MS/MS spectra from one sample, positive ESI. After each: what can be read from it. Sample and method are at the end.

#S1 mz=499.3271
58.066 36
72.081 26
84.081 173 C5H10N+
107.049 41 C7H7O+
112.112 999 C7H14N+
129.138 570 C7H17N2+
143.029 30
205.134 66 C12H17N2O+
206.117 691 C12H16NO2+
277.191 229 C16H25N2O2+
312.709 30
324.103 36
351.276 73 C19H35N4O2+
440.458 43
499.327 959 C28H43N4O4+ precursor
Result: [M+H]+ of C28H42N4O4; a weak lead is O=C(CCc1ccccc1O)NCCCNCCCCNCCCNC(=O)CCc1ccccc1O or something close to it. Class: Phenols. Elutes at 2.4 min.
Possible structures for C28H42N4O4 [M+H]+ (probability): 17% O=C(CCc1ccccc1O)NCCCNCCCCNCCCNC(=O)CCc1ccccc1O; 7% NCCCNCCCCN(CCCNC(=O)CCc1ccc(O)cc1)C(=O)CCc1ccc(O)cc1 (in silico); 4% O=C(CCc1ccc(O)cc1)NCCCNCCCCNCCCNC(=O)CCc1ccc(O)cc1; 72% something else

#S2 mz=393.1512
166.085 20
204.088 65 C9H10N5O+
216.088 999 C10H10N5O+
217.093 30
230.103 66 C11H12N5O+
240.088 369 C12H10N5O+
246.098 82 C11H12N5O2+
258.098 22
268.082 34
272.114 39
300.109 909 C14H14N5O3+ loss of C2H7NO3
301.111 74
315.115 20
333.131 26
343.115 33
361.126 36
375.141 36
393.152 220 C16H21N6O6+ precursor
Result: Tentatively COC(=O)NC(C(=O)OC)C(O)Cc1c(C)nc2n(C)c3nc[nH]c3c(=O)n12 (C16H20N6O6, [M+H]+). Class: Carboxylic acids and derivatives. Elutes at 2.4 min.
Possible structures for C16H20N6O6 [M+H]+ (probability): 67% COC(=O)NC(C(=O)OC)C(O)Cc1c(C)nc2n(C)c3nc[nH]c3c(=O)n12; 3% COC(=O)NC(CC(O)c1c(C)nc2n(C)c3nc[nH]c3c(=O)n12)C(=O)OC (in silico); 30% something else

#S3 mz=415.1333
62.975 41
70.066 41 C4H8N+
84.081 49 C5H10N+
86.097 62 C5H12N+
89.060 295 C4H9O2+
108.844 38
133.086 200 C6H13O3+
178.002 41
248.104 46
271.008 45
314.187 46
371.227 71
415.133 999 C16H20N6NaO6+ precursor
Result: Tentatively COC(=O)NC(C(=O)OC)C(O)Cc1c(C)nc2n(C)c3nc[nH]c3c(=O)n12 (C16H20N6O6, [M+Na]+). Class: Carboxylic acids and derivatives. This ion alone may not settle the call. Elutes at 2.4 min.

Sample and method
Organism: Rattus norvegicus
Acquired on: Q Exactive
Preparation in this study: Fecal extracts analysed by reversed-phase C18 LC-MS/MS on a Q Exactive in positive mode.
Material: feces
Setting: normal light-dark cycle
Treatment: prebiotic diet
Study: ONR Primary - Rat - fecal
Accession: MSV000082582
